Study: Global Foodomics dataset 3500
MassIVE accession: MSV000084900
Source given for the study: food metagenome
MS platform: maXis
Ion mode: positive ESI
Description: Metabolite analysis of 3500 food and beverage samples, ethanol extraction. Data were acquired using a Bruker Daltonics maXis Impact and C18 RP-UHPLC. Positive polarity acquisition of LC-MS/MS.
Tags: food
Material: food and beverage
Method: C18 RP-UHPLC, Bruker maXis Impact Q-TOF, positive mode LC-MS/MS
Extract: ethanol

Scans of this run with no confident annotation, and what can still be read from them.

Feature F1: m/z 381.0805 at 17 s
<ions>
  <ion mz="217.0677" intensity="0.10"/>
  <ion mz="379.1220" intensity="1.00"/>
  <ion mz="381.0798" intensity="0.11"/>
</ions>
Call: Ion formula probably C15H18NaO10+. This scan alone may not settle the call. Some main peaks are unassigned, so the spectrum may be mixed.

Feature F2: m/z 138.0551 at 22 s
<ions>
  <ion mz="78.0338" intensity="0.03" ann="C5H4N+"/>
  <ion mz="79.0408" intensity="0.05" ann="C5H5N+•"/>
  <ion mz="91.0554" intensity="0.08"/>
  <ion mz="92.0252" intensity="0.15" ann="C6H4O+•"/>
  <ion mz="92.0495" intensity="0.21" ann="C6H6N+"/>
  <ion mz="93.0274" intensity="0.02"/>
  <ion mz="93.0569" intensity="0.09" ann="C6H7N+•"/>
  <ion mz="94.0653" intensity="0.44" ann="C6H8N+"/>
  <ion mz="95.0695" intensity="0.03"/>
  <ion mz="96.0441" intensity="0.09" ann="C5H6NO+"/>
  <ion mz="107.0520" intensity="0.05"/>
  <ion mz="110.0606" intensity="0.17" ann="C6H8NO+"/>
  <ion mz="119.0349" intensity="0.52"/>
  <ion mz="120.0380" intensity="0.06"/>
  <ion mz="136.0609" intensity="0.32"/>
  <ion mz="138.0544" intensity="1.00" ann="C7H8NO2+ (precursor)"/>
</ions>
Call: The ion is C7H8NO2+. Class: Pyridines and derivatives.

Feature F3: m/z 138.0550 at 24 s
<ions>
  <ion mz="91.0551" intensity="0.06"/>
  <ion mz="92.0314" intensity="0.04"/>
  <ion mz="92.0500" intensity="0.21" ann="C6H6N+"/>
  <ion mz="93.0561" intensity="0.06"/>
  <ion mz="94.0651" intensity="0.29" ann="C6H8N+"/>
  <ion mz="96.0421" intensity="0.05"/>
  <ion mz="110.0605" intensity="0.26" ann="C6H8NO+"/>
  <ion mz="119.0352" intensity="0.08"/>
  <ion mz="136.0618" intensity="0.13"/>
  <ion mz="138.0546" intensity="1.00" ann="C7H8NO2+ (precursor)"/>
</ions>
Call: The ion is C7H8NO2+. Class: Pyridines and derivatives. This scan alone may not settle the call.

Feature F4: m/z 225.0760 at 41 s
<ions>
  <ion mz="79.0555" intensity="0.13"/>
  <ion mz="81.0340" intensity="0.16" ann="C5H5O+"/>
  <ion mz="91.0532" intensity="0.15"/>
  <ion mz="95.0495" intensity="1.00" ann="C6H7O+"/>
  <ion mz="105.0436" intensity="0.30"/>
  <ion mz="105.0705" intensity="0.32" ann="C8H9+"/>
  <ion mz="107.0492" intensity="0.48" ann="C7H7O+"/>
  <ion mz="109.0288" intensity="0.27" ann="C6H5O2+"/>
  <ion mz="109.0655" intensity="0.18" ann="C7H9O+"/>
  <ion mz="115.0534" intensity="0.13" ann="C9H7+"/>
  <ion mz="119.0510" intensity="0.15"/>
  <ion mz="121.0278" intensity="0.41" ann="C7H5O2+"/>
  <ion mz="123.0444" intensity="0.17" ann="C7H7O2+"/>
  <ion mz="131.0458" intensity="0.13"/>
  <ion mz="133.0630" intensity="0.19"/>
  <ion mz="135.0443" intensity="0.53" ann="C8H7O2+"/>
  <ion mz="137.0592" intensity="0.17" ann="C8H9O2+"/>
  <ion mz="161.0586" intensity="0.27"/>
</ions>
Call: C11H13O5+; most likely C11H12O5 as [M+H]+. No structure assigned.

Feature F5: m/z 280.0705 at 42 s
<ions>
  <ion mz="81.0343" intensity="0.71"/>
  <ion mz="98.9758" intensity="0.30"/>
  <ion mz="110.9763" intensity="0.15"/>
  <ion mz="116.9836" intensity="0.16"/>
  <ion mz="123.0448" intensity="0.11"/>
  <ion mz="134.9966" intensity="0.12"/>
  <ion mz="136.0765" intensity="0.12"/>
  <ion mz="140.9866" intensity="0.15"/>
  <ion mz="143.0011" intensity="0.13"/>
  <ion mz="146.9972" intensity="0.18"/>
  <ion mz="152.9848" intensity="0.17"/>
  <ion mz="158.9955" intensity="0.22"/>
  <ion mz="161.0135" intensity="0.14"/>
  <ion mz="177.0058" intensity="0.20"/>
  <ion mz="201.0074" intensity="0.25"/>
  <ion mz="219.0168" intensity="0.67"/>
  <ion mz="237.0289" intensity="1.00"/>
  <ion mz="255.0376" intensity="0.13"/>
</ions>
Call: Likely metal adduct ion.

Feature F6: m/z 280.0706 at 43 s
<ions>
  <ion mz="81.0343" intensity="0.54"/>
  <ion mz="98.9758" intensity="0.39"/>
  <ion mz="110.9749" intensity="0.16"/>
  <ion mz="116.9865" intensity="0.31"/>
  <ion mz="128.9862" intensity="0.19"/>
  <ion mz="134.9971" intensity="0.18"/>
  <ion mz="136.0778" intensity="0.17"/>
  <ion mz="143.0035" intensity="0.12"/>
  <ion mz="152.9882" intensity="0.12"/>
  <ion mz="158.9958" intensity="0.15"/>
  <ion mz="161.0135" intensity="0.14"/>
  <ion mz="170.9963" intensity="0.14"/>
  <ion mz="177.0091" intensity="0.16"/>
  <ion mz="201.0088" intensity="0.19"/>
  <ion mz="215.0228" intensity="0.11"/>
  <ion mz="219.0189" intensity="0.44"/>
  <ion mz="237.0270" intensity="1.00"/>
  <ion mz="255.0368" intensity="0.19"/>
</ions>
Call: Likely metal adduct ion.

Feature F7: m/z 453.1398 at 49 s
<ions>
  <ion mz="123.0438" intensity="0.30" ann="C7H7O2+"/>
  <ion mz="139.0387" intensity="1.00" ann="C7H7O3+"/>
  <ion mz="140.0416" intensity="0.09"/>
  <ion mz="147.0440" intensity="0.14" ann="C9H7O2+"/>
  <ion mz="165.0547" intensity="0.18" ann="C9H9O3+"/>
  <ion mz="207.0655" intensity="0.14" ann="C11H11O4+"/>
  <ion mz="291.0867" intensity="0.29" ann="C15H15O6+"/>
  <ion mz="292.0890" intensity="0.05"/>
</ions>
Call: [M+H]+ of C21H24O11; a weak lead is Catechin 7-O-glucopyranoside, OCC1OC(Oc2cc(O)c3c(c2)OC(c2ccc(O)c(O)c2)C(O)C3)C(O)C(O)C1O or something close to it. Class: Flavonoids.
Ranked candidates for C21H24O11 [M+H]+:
32% Catechin 7-O-glucopyranoside, OCC1OC(Oc2cc(O)c3c(c2)OC(c2ccc(O)c(O)c2)C(O)C3)C(O)C(O)C1O
17% Catechin-5-O-glucoside, OCC1OC(Oc2cc(O)cc3c2CC(O)C(c2ccc(O)c(O)c2)O3)C(O)C(O)C1O
7% Catechin 4'-O-glucopyranoside, OCC1OC(Oc2ccc(C3Oc4cc(O)cc(O)c4CC3O)cc2O)C(O)C(O)C1O
5% Catechin 3'-glucoside, OCC1OC(Oc2cc(C3Oc4cc(O)cc(O)c4CC3O)ccc2O)C(O)C(O)C1O
39% other

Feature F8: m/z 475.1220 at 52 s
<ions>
  <ion mz="123.0460" intensity="0.13"/>
  <ion mz="139.0387" intensity="0.35" ann="C7H7O3+"/>
  <ion mz="140.0424" intensity="0.06"/>
  <ion mz="147.0432" intensity="0.07" ann="C9H7O2+"/>
  <ion mz="165.0542" intensity="0.11" ann="C9H9O3+"/>
  <ion mz="201.0068" intensity="0.05"/>
  <ion mz="207.0608" intensity="0.05"/>
  <ion mz="219.0165" intensity="0.07"/>
  <ion mz="237.0318" intensity="0.16"/>
  <ion mz="238.0382" intensity="0.04"/>
  <ion mz="255.0207" intensity="0.05"/>
  <ion mz="291.0862" intensity="0.18" ann="C15H15O6+"/>
  <ion mz="292.0908" intensity="0.05"/>
  <ion mz="323.0753" intensity="0.04"/>
  <ion mz="327.0398" intensity="0.07"/>
  <ion mz="347.0471" intensity="0.08"/>
  <ion mz="365.0605" intensity="0.07"/>
  <ion mz="475.1210" intensity="1.00" ann="C21H24NaO11+ (precursor)"/>
</ions>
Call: [M+Na]+ of C21H24O11; a weak lead is Catechin 7-O-glucopyranoside, OCC1OC(Oc2cc(O)c3c(c2)OC(c2ccc(O)c(O)c2)C(O)C3)C(O)C(O)C1O or something close to it.
Ranked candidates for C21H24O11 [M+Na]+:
31% Catechin 7-O-glucopyranoside, OCC1OC(Oc2cc(O)c3c(c2)OC(c2ccc(O)c(O)c2)C(O)C3)C(O)C(O)C1O
14% Catechin-5-O-glucoside, OCC1OC(Oc2cc(O)cc3c2CC(O)C(c2ccc(O)c(O)c2)O3)C(O)C(O)C1O
7% Catechin 3-O-glucose, OCC1OC(OC2Cc3c(O)cc(O)cc3OC2c2ccc(O)c(O)c2)C(O)C(O)C1O
48% other

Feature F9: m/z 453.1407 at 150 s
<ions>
  <ion mz="123.0452" intensity="0.35"/>
  <ion mz="139.0393" intensity="1.00" ann="C7H7O3+"/>
  <ion mz="147.0425" intensity="0.15"/>
  <ion mz="165.0531" intensity="0.10"/>
  <ion mz="181.0497" intensity="0.04" ann="C9H9O4+"/>
  <ion mz="207.0656" intensity="0.11" ann="C11H11O4+"/>
  <ion mz="273.0738" intensity="0.04"/>
  <ion mz="291.0860" intensity="0.28" ann="C15H15O6+"/>
</ions>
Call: [M+H]+ of C21H24O11; a weak lead is Catechin 7-O-glucopyranoside, OCC1OC(Oc2cc(O)c3c(c2)OC(c2ccc(O)c(O)c2)C(O)C3)C(O)C(O)C1O or something close to it. Class: Flavonoids.
Ranked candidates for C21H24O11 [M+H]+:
35% Catechin 7-O-glucopyranoside, OCC1OC(Oc2cc(O)c3c(c2)OC(c2ccc(O)c(O)c2)C(O)C3)C(O)C(O)C1O
17% Catechin-5-O-glucoside, OCC1OC(Oc2cc(O)cc3c2CC(O)C(c2ccc(O)c(O)c2)O3)C(O)C(O)C1O
7% Catechin 4'-O-glucopyranoside, OCC1OC(Oc2ccc(C3Oc4cc(O)cc(O)c4CC3O)cc2O)C(O)C(O)C1O
5% Catechin 3'-glucoside, OCC1OC(Oc2cc(C3Oc4cc(O)cc(O)c4CC3O)ccc2O)C(O)C(O)C1O
36% other

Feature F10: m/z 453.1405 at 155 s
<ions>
  <ion mz="119.0483" intensity="0.04" ann="C8H7O+"/>
  <ion mz="123.0437" intensity="0.34" ann="C7H7O2+"/>
  <ion mz="139.0384" intensity="1.00" ann="C7H7O3+"/>
  <ion mz="140.0418" intensity="0.10"/>
  <ion mz="147.0442" intensity="0.15" ann="C9H7O2+"/>
  <ion mz="165.0540" intensity="0.18" ann="C9H9O3+"/>
  <ion mz="179.0727" intensity="0.05"/>
  <ion mz="207.0663" intensity="0.21" ann="C11H11O4+"/>
  <ion mz="273.0747" intensity="0.06"/>
  <ion mz="291.0870" intensity="0.36" ann="C15H15O6+"/>
</ions>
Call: [M+H]+ of C21H24O11; a weak lead is Catechin 7-O-glucopyranoside, OCC1OC(Oc2cc(O)c3c(c2)OC(c2ccc(O)c(O)c2)C(O)C3)C(O)C(O)C1O or something close to it.
Ranked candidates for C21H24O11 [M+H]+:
35% Catechin 7-O-glucopyranoside, OCC1OC(Oc2cc(O)c3c(c2)OC(c2ccc(O)c(O)c2)C(O)C3)C(O)C(O)C1O
17% Catechin-5-O-glucoside, OCC1OC(Oc2cc(O)cc3c2CC(O)C(c2ccc(O)c(O)c2)O3)C(O)C(O)C1O
7% Catechin 4'-O-glucopyranoside, OCC1OC(Oc2ccc(C3Oc4cc(O)cc(O)c4CC3O)cc2O)C(O)C(O)C1O
5% Catechin 3'-glucoside, OCC1OC(Oc2cc(C3Oc4cc(O)cc(O)c4CC3O)ccc2O)C(O)C(O)C1O
36% other

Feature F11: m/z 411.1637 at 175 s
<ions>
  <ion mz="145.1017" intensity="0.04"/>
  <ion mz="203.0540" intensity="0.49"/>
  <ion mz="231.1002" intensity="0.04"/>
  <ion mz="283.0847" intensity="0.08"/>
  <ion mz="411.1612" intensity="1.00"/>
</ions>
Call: The ion is C18H28NaO9+. This scan alone may not settle the call.

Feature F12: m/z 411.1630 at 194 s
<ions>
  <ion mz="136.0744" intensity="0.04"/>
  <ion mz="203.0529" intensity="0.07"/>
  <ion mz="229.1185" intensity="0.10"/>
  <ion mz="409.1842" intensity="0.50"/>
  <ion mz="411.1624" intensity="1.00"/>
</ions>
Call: Ion formula probably C18H28NaO9+. This scan alone may not settle the call.

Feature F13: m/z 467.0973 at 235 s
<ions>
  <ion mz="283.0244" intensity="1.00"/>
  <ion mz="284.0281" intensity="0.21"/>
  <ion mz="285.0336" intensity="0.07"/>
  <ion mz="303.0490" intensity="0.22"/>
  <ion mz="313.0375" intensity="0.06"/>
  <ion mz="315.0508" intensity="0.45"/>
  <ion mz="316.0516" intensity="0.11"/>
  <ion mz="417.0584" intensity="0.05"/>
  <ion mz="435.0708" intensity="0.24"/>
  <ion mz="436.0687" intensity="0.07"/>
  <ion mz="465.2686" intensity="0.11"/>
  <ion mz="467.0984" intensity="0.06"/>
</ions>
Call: Precursor loses CH4O to 435.0708. Tentative formulas, best first: C16H23N2O12S+ (91% of fragment height).

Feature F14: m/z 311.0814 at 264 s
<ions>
  <ion mz="92.0494" intensity="0.18" ann="C6H6N+"/>
  <ion mz="108.0446" intensity="0.39" ann="C6H6NO+"/>
  <ion mz="141.0538" intensity="0.04"/>
  <ion mz="154.0614" intensity="0.11" ann="C6H8N3O2+"/>
  <ion mz="155.0687" intensity="0.07"/>
  <ion mz="156.0118" intensity="0.37" ann="C6H6NO2S+"/>
  <ion mz="156.0768" intensity="1.00" ann="C6H10N3O2+"/>
  <ion mz="157.0780" intensity="0.06"/>
  <ion mz="173.0580" intensity="0.08"/>
  <ion mz="218.0240" intensity="0.08" ann="C6H8N3O4S+"/>
  <ion mz="230.0799" intensity="0.05"/>
  <ion mz="245.1027" intensity="0.10" ann="C12H13N4O2+"/>
  <ion mz="311.0813" intensity="0.16" ann="C12H15N4O4S+ (precursor)"/>
</ions>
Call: Likely Sulfadimethoxine, COc1cc(NS(=O)(=O)c2ccc(N)cc2)nc(OC)n1 (C12H14N4O4S, [M+H]+).
Ranked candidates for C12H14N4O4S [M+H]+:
79% Sulfadimethoxine, COc1cc(NS(=O)(=O)c2ccc(N)cc2)nc(OC)n1
9% sulphamoprine, COc1cc(OC)nc(NS(=O)(=O)c2ccc(N)cc2)n1
5% Sulfadoxine, COc1ncnc(NS(=O)(=O)c2ccc(N)cc2)c1OC
7% other

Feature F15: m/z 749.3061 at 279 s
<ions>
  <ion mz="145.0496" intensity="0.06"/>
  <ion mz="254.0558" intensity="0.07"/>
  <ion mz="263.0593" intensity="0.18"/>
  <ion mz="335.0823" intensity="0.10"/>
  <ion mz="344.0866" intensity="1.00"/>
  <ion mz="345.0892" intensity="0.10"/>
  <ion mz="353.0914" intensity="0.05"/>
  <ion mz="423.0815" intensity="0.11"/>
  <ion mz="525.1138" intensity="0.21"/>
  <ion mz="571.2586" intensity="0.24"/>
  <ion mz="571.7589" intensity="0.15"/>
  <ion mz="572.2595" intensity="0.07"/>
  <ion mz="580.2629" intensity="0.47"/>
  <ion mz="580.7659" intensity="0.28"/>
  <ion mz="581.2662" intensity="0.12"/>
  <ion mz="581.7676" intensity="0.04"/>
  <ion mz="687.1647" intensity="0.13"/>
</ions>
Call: Tentative formulas, best first: C41H46N2NaO10+ (77% of fragment height).
